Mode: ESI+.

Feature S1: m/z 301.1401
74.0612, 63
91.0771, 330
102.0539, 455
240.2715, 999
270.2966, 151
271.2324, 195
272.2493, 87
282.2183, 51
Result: Best ion formula, uncertain: C16H22NaO4+. Much of the strong signal is not assigned to this ion. RT 9.2 min.

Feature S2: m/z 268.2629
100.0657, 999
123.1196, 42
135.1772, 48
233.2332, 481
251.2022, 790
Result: The ion is C17H34NO+. A better scan would help confirm this. Much of the strong signal is not assigned to this ion. RT 8.7 min.

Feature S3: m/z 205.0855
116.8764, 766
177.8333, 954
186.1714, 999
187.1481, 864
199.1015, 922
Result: Best ion formula, uncertain: C12H13O3+. RT 7.9 min.

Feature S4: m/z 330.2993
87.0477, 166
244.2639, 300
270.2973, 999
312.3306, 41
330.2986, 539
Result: The ion is C19H40NO3+. Much of the strong signal is not assigned to this ion. RT 8.6 min.

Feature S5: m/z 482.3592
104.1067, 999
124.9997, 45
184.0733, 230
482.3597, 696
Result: Probably LPC O-16:0, C24H52NO6P, as [M+H]+. Confidence 0.84. RT 8.1 min.
Fragment ions: m/z 104.1067 C5H14NO+ | m/z 124.9997 C2H6O4P+ | m/z 184.0733 C5H15NO4P+ | m/z 482.3597 precursor

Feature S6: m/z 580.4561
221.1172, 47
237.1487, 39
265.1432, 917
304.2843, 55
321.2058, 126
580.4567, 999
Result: Best ion formula, uncertain: C34H62NO6+. A better scan would help confirm this. Confidence 0.68. RT 9.9 min.
Fragment ions: m/z 221.1172 C13H17O3+ | m/z 237.1487 C14H21O3+ | m/z 265.1432 C15H21O4+ | m/z 304.2843 C17H38NO3+ | m/z 321.2058 C19H29O4+ | m/z 580.4567 precursor

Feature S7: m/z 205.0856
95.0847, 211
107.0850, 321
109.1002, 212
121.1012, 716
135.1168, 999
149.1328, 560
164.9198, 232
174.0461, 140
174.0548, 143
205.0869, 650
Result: The ion is C12H13O3+. A better scan would help confirm this. RT 9.4 min.

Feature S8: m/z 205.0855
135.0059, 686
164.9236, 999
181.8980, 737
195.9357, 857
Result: Best ion formula, uncertain: C12H13O3+. A better scan would help confirm this. RT 8.3 min.

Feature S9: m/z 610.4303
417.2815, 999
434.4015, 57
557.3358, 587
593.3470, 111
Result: The ion is C34H60NO8+. A better scan would help confirm this. RT 9.4 min.

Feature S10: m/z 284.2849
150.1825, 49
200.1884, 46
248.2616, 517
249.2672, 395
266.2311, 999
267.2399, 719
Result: Best ion formula, uncertain: C18H36NO+. What was isolated is the M+2 isotope of that ion. RT 9.6 min.

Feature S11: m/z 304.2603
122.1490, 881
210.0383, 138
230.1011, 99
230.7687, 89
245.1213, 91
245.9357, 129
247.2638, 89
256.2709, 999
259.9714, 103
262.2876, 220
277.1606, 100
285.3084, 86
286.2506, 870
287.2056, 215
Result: The ion is C18H35NNaO+. Another ion of the same compound would help confirm this. RT 9.5 min.

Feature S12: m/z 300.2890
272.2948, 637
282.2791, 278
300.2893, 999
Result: Ion C18H38NO2+, likely [M+H]+ of C18H37NO2; structure open. Confidence 0.77. RT 8.6 min.
Fragment ions: m/z 272.2948 C17H38NO+ | m/z 282.2791 C18H36NO+ | m/z 300.2893 precursor

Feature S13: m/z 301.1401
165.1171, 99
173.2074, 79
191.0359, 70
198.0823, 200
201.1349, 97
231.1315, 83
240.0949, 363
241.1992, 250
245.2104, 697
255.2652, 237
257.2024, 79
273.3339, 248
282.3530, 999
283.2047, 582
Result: The ion is C16H22NaO4+. Another ion of the same compound would help confirm this. RT 7.8 min.

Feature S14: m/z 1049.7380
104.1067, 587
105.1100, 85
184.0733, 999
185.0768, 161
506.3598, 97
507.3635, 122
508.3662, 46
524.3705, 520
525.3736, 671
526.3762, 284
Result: The ion is C52H109N2O14P2+. What was isolated is the M+2 isotope of that ion. Confidence 0.94. RT 9.0 min.

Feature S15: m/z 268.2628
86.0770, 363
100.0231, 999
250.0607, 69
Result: Best ion formula, uncertain: C17H34NO+. Much of the strong signal is not assigned to this ion. RT 9.3 min.

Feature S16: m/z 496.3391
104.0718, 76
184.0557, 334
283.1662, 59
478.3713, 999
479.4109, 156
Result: The ion is C24H51NO7P+. A better scan would help confirm this. Much of the strong signal is not assigned to this ion. RT 8.4 min.

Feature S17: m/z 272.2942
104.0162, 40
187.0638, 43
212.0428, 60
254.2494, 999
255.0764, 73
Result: Best ion formula, uncertain: C17H38NO+. A better scan would help confirm this. RT 8.0 min.

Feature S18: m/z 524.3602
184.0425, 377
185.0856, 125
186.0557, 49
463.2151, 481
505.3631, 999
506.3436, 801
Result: Best ion formula, uncertain: C26H53NO7P+. What was isolated is the M+2 isotope of that ion. RT 7.8 min.

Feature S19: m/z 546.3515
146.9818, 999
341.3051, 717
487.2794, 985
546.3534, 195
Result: Probably LPC 18:0, C26H54NO7P, as [M+Na]+. Confidence 0.74. RT 8.6 min.
Fragment ions: m/z 146.9818 C2H5NaO4P+ | m/z 341.3051 C21H41O3+ | m/z 487.2794 C23H45NaO7P+ | m/z 546.3534 precursor

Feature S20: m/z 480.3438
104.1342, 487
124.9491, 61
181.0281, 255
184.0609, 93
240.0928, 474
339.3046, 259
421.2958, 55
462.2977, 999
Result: Best ion formula, uncertain: C24H51NO6P+. A better scan would help confirm this. RT 8.0 min.

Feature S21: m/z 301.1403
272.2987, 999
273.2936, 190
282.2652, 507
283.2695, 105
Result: Best ion formula, uncertain: C16H22NaO4+. Much of the strong signal is not assigned to this ion. RT 8.8 min.

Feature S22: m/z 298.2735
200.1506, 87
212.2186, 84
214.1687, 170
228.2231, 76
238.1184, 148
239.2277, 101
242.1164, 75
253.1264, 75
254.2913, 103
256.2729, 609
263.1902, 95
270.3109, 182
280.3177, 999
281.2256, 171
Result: Best ion formula, uncertain: C18H36NO2+. RT 9.6 min.

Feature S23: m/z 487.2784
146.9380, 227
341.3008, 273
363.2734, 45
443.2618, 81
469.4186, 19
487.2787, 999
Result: Best ion formula, uncertain: C23H45NaO7P+. A better scan would help confirm this. RT 9.0 min.

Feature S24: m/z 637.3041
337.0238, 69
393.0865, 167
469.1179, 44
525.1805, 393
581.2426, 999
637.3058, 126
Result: Ranked ion formulas (unconfirmed): C29H49O15+ (score 0.86, explains 89%). Top candidate: [M+H]+ of C29H48O15. If C29H49O15+: fragments: 581.2426 C25H41O15+, 525.1805 C21H33O15+, 469.1179 C17H25O15+, 393.0865 C11H21O15+, 337.0238 C7H13O15+. Precursor loses C4H8 to 581.2426. RT 7.8 min.

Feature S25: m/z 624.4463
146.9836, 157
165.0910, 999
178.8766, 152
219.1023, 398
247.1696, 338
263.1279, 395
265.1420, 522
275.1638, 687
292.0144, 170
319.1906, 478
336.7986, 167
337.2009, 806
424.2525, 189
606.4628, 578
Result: Best ion formula, uncertain: C35H62NO8+. A better scan would help confirm this. Confidence 0.74. RT 9.6 min.
Fragment ions: m/z 165.0910 C10H13O2+ | m/z 219.1023 C13H15O3+ | m/z 247.1696 C16H23O2+ | m/z 263.1279 C15H19O4+ | m/z 275.1638 C17H23O3+ | m/z 319.1906 C19H27O4+ | m/z 337.2009 C19H29O5+

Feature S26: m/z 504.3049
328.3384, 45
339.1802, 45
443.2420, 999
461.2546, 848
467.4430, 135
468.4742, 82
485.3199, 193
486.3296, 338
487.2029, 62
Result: The ion is C23H48NNaO7P+. A better scan would help confirm this. RT 9.4 min.

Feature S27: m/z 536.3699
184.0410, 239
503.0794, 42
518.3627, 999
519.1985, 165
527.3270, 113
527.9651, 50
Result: The ion is C27H55NO7P+. A better scan would help confirm this. RT 8.4 min.

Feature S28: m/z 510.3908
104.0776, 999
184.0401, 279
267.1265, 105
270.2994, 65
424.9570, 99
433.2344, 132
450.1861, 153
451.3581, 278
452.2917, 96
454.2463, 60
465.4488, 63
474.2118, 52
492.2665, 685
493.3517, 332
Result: The ion is C26H57NO6P+. A better scan would help confirm this. Much of the strong signal is not assigned to this ion. RT 9.9 min.

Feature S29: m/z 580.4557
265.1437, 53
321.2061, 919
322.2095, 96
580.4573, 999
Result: Ranked ion formulas (unconfirmed): C34H62NO6+ (score 0.89, explains 86%). If C34H62NO6+: fragments: 321.2061 C19H29O4+, 265.1437 C15H21O4+. RT 8.6 min.

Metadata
Organism or sample type: Homo sapiens
Extract: modified Folch chloroform/methanol
Material: plasma
Method: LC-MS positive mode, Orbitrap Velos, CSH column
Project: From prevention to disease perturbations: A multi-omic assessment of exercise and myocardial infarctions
